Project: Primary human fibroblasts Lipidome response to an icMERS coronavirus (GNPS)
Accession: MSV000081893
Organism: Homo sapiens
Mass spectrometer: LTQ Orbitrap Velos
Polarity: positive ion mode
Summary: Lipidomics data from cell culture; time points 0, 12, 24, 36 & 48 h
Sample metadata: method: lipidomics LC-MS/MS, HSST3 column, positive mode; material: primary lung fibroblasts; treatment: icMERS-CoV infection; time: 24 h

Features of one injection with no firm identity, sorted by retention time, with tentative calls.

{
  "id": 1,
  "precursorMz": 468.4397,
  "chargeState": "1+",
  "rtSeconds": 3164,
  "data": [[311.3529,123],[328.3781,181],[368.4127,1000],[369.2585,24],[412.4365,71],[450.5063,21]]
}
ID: Ion formula C29H58NO3+; adduct and structure open. A better scan would help confirm this.

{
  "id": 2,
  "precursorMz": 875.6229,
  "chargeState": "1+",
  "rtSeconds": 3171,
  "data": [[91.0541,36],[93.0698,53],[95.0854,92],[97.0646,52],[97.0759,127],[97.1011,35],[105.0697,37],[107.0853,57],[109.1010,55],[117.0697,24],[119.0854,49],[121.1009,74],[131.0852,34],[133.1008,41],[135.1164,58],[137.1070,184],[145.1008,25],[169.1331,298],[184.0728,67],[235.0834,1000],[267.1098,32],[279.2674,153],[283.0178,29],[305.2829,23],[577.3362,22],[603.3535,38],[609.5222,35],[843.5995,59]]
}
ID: Fragments with one fitting formula: 137.1070 C8H13N2+, 135.1164 C10H15+, 121.1009 C9H13+, 109.1010 C8H13+, 107.0853 C8H11+, 97.0759 C5H9N2+, 95.0854 C7H11+, 93.0698 C7H9+. Formula: undetermined. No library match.

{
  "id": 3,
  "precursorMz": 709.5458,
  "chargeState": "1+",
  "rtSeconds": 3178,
  "data": [[124.9995,64,"C2H6O4P+"],[184.0728,1000,"C5H15NO4P+"],[185.0764,359],[186.0771,272,"C8H12NO4+"],[187.0805,38]]
}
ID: Tentatively the lipid PC 29:0 (C37H74NO8P, [M+NH4]+). A better scan would help confirm this. Confidence 0.64.

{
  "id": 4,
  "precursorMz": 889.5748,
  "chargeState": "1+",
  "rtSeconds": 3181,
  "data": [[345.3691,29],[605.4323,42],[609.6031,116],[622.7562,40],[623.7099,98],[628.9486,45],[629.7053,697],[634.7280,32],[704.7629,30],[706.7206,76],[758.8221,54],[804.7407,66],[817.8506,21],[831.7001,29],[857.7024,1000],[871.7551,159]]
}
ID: Ion formula probably C47H86O13P+. A better scan would help confirm this. Some main peaks are unassigned, so the spectrum may be mixed.

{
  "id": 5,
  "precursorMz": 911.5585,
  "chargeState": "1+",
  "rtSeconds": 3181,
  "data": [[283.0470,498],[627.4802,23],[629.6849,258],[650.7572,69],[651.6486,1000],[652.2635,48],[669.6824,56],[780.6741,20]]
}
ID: Ion formula probably C47H85NaO13P+. A better scan would help confirm this.

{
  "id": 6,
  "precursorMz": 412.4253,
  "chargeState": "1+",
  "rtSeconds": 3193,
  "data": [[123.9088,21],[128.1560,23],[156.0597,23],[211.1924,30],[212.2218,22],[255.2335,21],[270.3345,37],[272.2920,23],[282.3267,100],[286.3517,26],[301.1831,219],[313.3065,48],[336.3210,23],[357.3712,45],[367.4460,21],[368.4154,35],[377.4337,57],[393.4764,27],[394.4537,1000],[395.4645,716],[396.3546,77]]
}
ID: Ion formula probably C25H54N3O+. A better scan would help confirm this. Some main peaks are unassigned, so the spectrum may be mixed.

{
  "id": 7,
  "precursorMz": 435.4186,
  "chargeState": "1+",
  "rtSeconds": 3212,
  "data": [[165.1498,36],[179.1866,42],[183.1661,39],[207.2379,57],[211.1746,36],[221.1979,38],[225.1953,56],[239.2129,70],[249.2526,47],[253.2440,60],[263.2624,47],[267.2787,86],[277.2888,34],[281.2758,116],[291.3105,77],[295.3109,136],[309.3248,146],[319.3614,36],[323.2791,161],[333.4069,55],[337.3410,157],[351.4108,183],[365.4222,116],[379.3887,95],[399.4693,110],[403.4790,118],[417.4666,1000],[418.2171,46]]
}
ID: Ion formula C29H55O2+; adduct and structure open. A better scan would help confirm this. Some main peaks are unassigned, so the spectrum may be mixed.

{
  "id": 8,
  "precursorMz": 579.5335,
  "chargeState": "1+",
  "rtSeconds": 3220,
  "data": [[93.0697,12],[95.0854,552,"C7H11+"],[96.0883,11],[97.1011,243,"C7H13+"],[99.0805,12],[109.1010,401,"C8H13+"],[111.1166,122,"C8H15+"],[121.1010,18],[123.1166,241,"C9H15+"],[125.1321,43,"C9H17+"],[135.1163,22,"C10H15+"],[137.1321,117,"C10H17+"],[149.1314,11],[151.1476,40,"C11H19+"],[165.1631,22],[179.1784,14],[221.2256,22],[239.2363,161,"C16H31O+"],[249.2569,26,"C18H33+"],[267.2677,100,"C18H35O+"],[579.5323,1000,"C37H71O4+ (precursor)"]]
}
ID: Ion formula probably C37H71O4+.
